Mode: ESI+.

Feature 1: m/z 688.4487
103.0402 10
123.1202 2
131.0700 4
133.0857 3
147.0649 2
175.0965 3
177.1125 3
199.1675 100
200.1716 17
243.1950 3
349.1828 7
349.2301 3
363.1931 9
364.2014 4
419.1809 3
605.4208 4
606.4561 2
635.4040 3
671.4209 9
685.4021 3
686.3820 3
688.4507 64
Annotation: Best ion formula, uncertain: C32H66NO14+. A better scan would help confirm this. Elutes at 5.6 min.

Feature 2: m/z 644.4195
87.0433 6 C4H7O2+
89.0587 6 C4H9O2+
103.0383 11 C4H7O3+ from *CCOCC(=O)O
133.0834 3
145.0950 3
199.1676 100 C12H23O2+ from *CCOC(=O)CCCCCCCCC
200.1710 14
221.1394 4
227.1788 11 C17H23+
244.1949 4
285.2230 3
287.1958 7
345.2454 4
465.2878 3
525.3057 5
561.3904 4
585.3262 7
587.3037 4
591.3629 5
627.3961 7 C30H59O13+ (NH3 lost)
628.3962 5
644.4227 63 precursor
Annotation: [M+NH4]+ of C30H58O13, probably CCCCCCCCCC(=O)OCCOCCOCCOCCOCCOCCOCCOCCOCCOCC(=O)O. Likely class: Carboxylic acids and derivatives. (p = 0.73). Elutes at 5.6 min.
Chance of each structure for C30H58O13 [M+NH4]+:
  CCCCCCCCCC(=O)OCCOCCOCCOCCOCCOCCOCCOCCOCCOCC(=O)O (0.73)
  none of these (0.27)

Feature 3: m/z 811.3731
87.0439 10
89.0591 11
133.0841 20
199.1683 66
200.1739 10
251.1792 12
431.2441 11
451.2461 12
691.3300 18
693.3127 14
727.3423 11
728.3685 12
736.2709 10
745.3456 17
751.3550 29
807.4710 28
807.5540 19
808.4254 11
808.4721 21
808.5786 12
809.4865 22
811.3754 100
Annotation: Low-mass fragments fit 89.0591 C4H9O2+, 87.0439 C4H7O2+. Often a marker: 89.0591 (polyethylene glycol unit); isomers are possible. No confident formula. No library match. Elutes at 5.7 min.

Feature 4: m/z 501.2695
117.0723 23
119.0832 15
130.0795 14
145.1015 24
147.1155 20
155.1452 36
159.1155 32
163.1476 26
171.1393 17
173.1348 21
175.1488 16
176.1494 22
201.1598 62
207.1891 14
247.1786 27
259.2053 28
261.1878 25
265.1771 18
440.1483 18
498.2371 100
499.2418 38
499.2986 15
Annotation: Best ion formula, uncertain: C25H41O10+. A better scan would help confirm this. Much of the strong signal is not assigned to this ion. Elutes at 5.5 min.

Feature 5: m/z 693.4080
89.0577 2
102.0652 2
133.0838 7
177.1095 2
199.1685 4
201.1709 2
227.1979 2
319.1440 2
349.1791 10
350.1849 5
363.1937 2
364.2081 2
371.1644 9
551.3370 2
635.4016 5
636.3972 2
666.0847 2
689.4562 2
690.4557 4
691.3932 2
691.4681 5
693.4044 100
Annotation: Best ion formula, uncertain: C32H62NaO14+. This ion alone may not settle the call. Elutes at 5.6 min.

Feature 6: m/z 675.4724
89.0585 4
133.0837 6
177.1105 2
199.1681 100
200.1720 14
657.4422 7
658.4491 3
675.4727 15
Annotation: Tentatively CCCCCCCCCC(=O)OCCOCCOCCOCCOCCOCCOCCOCCOCCOCCOCCO (C32H64O13, [M+NH4]+). Likely class: Fatty Acyls. What was isolated is the M+1 isotope of that ion. (p = 0.69). Elutes at 5.6 min.

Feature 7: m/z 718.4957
89.0589 6 C4H9O2+
133.0847 8
177.1116 4
199.1681 100 C12H23O2+
200.1719 14
701.4704 8 C34H69O14+ (NH3 lost)
702.4746 3
718.4954 62 precursor
Annotation: Tentatively CCCCCCCCCC(=O)OCCOCCOCCOCCOCCOCCOCCOCCOCCOCCOCCOCCO (C34H68O14, [M+NH4]+). Likely class: Fatty Acyls. (p = 0.63). Elutes at 5.6 min.
Chance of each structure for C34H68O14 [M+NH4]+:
  CCCCCCCCCC(=O)OCCOCCOCCOCCOCCOCCOCCOCCOCCOCCOCCOCCO (0.63)
  none of these (0.37)

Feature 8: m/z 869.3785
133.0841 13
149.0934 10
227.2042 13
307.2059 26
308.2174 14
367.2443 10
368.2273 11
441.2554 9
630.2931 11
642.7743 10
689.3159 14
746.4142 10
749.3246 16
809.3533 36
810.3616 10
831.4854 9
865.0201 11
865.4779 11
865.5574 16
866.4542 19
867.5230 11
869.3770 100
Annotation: Best ion formula, uncertain: C40H62NaO19+. Elutes at 5.5 min.

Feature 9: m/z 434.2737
79.0542 10 C6H7+
81.0693 19 C6H9+
93.0680 12
95.0845 10 C7H11+
107.0835 12
121.1001 46 C9H13+
135.1177 26
149.1297 10
177.1622 100
178.1627 14
195.1741 6 C13H23O+
199.1690 20 C12H23O2+
235.2072 9
236.2053 6
237.1821 47
295.2238 10
297.2041 77 C17H29O4+ (C4H11NO4 lost)
315.1864 8
317.2049 8
355.2449 13 C20H35O5+ (CH5NO3 lost)
357.2256 78 C19H33O6+ (C2H7NO2 lost)
358.2329 10
Annotation: Best ion formula, uncertain: C21H40NO8+. A better scan would help confirm this. (p = 0.81). Elutes at 5.7 min.

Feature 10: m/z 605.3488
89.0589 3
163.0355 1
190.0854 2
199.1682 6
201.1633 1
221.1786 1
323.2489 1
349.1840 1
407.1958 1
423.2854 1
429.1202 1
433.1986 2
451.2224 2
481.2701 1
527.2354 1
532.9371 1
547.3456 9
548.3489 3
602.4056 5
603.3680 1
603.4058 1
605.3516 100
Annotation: Composition C28H54NaO12+; not identified further. A better scan would help confirm this. Elutes at 5.6 min.

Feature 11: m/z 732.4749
89.0597 8 C4H9O2+
129.0707 8
131.0695 4 C6H11O3+
133.0853 12
177.1132 8
199.1677 100 C12H23O2+
200.1705 24
221.1347 4
309.2257 4 C15H33O6+
349.1816 5
363.1617 5
373.2350 4 C23H33O4+
430.2607 4
613.3450 5
649.4482 7
650.3938 7 C28H60NO15+ (C6H10 lost)
670.3489 5
715.4643 8
716.4682 7
729.4416 6
730.5385 6
732.4753 49 precursor
Annotation: Best ion formula, uncertain: C34H70NO15+. (p = 0.54). Elutes at 5.6 min.

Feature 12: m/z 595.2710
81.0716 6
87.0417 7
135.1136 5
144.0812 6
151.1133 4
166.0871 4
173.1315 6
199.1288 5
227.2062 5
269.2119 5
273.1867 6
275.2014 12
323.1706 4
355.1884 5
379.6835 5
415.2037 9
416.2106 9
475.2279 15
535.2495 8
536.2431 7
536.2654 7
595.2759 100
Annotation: Neutral losses: C2H4O2 to 535.2495. Low-mass fragments fit 173.1315 C13H17+, 144.0812 C10H10N+. No confident formula. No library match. Elutes at 5.5 min.

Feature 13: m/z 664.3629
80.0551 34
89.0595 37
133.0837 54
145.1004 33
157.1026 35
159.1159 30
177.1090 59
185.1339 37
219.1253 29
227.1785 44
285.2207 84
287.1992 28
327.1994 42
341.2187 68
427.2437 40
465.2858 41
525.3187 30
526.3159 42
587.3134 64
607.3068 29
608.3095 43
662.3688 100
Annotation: Low-mass fragments fit 159.1159 C12H15+, 145.1004 C11H13+, 89.0595 C4H9O2+. Often a marker: 89.0595 (polyethylene glycol unit); isomers are possible. No confident formula. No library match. Elutes at 5.7 min.

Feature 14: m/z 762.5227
89.0580 6
133.0844 10
177.1130 3
199.1684 100 C12H23O2+
200.1718 16
745.4971 7 C36H73O15+ (NH3 lost)
746.4996 3
762.5221 60 precursor
Annotation: Tentatively CCCCCCCCCC(=O)OCCOCCOCCOCCOCCOCCOCCOCCOCCOCCOCCOCCOCCO (C36H72O15, [M+NH4]+). This ion alone may not settle the call. (p = 0.56). Elutes at 5.6 min.

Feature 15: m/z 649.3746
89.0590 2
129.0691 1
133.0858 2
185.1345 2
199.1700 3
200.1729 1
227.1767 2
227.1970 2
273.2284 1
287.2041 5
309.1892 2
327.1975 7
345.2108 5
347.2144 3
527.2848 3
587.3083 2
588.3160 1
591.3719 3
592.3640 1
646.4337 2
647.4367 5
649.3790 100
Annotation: Best ion formula, uncertain: C30H58NaO13+. A better scan would help confirm this. Elutes at 5.6 min.

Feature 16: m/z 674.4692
89.0590 5 C4H9O2+ from *CCOCCO
133.0847 6
177.1106 3
199.1682 100 C12H23O2+ from *CCOC(=O)CCCCCCCCC
200.1719 12
657.4420 17 C32H65O13+ (NH3 lost)
658.4445 7
674.4698 95 precursor
Annotation: [M+NH4]+ of C32H64O13, probably CCCCCCCCCC(=O)OCCOCCOCCOCCOCCOCCOCCOCCOCCOCCOCCO. Likely class: Fatty Acyls. (p = 0.76). Elutes at 5.6 min.
Chance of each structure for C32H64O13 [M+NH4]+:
  CCCCCCCCCC(=O)OCCOCCOCCOCCOCCOCCOCCOCCOCCOCCOCCO (0.76)
  none of these (0.24)

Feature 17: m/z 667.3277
133.0822 21
135.1162 8 C10H15+
171.1145 18
171.1396 12
177.1110 10
199.1701 14 C12H23O2+
227.1740 18
287.1988 13
327.1980 24
341.2141 20 C15H33O8+
342.2199 9
345.2022 12 C19H30NaO4+
359.2226 19 C22H31O4+
427.2489 11
547.2851 11 C28H44NaO9+ (C4H8O4 lost)
575.3909 7
607.3051 28 C30H48NaO11+ (C2H4O2 lost)
609.2926 15
664.3622 12
665.3683 7
665.4015 8
667.3295 100 precursor
Annotation: Best ion formula, uncertain: C32H52NaO13+. A better scan would help confirm this. (p = 0.79). Elutes at 5.7 min.

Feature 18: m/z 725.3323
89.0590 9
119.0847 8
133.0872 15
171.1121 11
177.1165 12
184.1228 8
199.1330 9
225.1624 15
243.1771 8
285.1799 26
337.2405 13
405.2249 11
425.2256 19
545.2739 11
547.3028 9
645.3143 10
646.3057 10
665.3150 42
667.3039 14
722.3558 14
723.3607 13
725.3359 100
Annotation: Best ion formula, uncertain: C34H54NaO15+. A better scan would help confirm this. Elutes at 5.5 min.

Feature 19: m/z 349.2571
81.0697 4
95.0833 10
109.0990 4
151.1473 26 C11H19+ (C7H18O6 lost)
152.1506 4
199.1680 100 C12H23O2+ from *CCOC(=O)CCCCCCCCC
200.1738 11
211.1653 7
212.1725 2
271.1902 13 C15H27O4+ (C3H10O2 lost)
Annotation: [M+H]+ of C18H36O6, probably 2-[2-[2-(2-hydroxyethoxy)ethoxy]ethoxy]ethyl decanoate, CCCCCCCCCC(=O)OCCOCCOCCOCCO. Likely class: Fatty Acyls. (p = 0.71). Elutes at 5.5 min.
Chance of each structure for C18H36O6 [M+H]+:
  2-[2-[2-(2-hydroxyethoxy)ethoxy]ethoxy]ethyl decanoate, CCCCCCCCCC(=O)OCCOCCOCCOCCO (0.71)
  none of these (0.29)

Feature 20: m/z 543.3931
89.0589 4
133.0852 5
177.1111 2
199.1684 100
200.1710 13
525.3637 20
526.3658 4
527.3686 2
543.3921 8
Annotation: Candidate ion formulas, none certain: C31H51N4O4+ 0.11. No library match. Elutes at 5.6 min.

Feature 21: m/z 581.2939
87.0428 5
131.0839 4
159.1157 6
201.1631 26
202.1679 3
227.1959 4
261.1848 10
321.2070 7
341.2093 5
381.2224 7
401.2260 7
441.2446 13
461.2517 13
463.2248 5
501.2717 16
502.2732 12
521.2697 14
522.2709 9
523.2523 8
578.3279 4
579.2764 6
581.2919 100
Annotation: Best ion formula, uncertain: C30H45O11+. A better scan would help confirm this. Elutes at 5.5 min.

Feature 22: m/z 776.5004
87.0418 12
89.0589 8 C4H9O2+
123.0497 7
131.0655 6
133.0831 9
178.1982 5
199.1676 100 C12H23O2+
200.1716 16
227.2000 12 C14H27O2+
257.1783 5
287.2285 4
325.2714 5 C20H37O3+
383.1585 7
401.1675 12 C18H27NO9+•
471.3017 5
693.4623 5
701.3589 5
727.3576 7
745.3602 6
745.5082 5
773.4555 7
776.5001 46
Annotation: Best ion formula, uncertain: C36H74NO16+. (p = 0.57). Elutes at 5.6 min.

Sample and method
Species: Homo sapiens
Mass spectrometer: maXis
Study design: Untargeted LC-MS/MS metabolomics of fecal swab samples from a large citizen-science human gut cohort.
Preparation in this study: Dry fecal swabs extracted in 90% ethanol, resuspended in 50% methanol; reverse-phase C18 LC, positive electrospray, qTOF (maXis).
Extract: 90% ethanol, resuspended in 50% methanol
Material: feces
Study: AmericanGut3K dataset
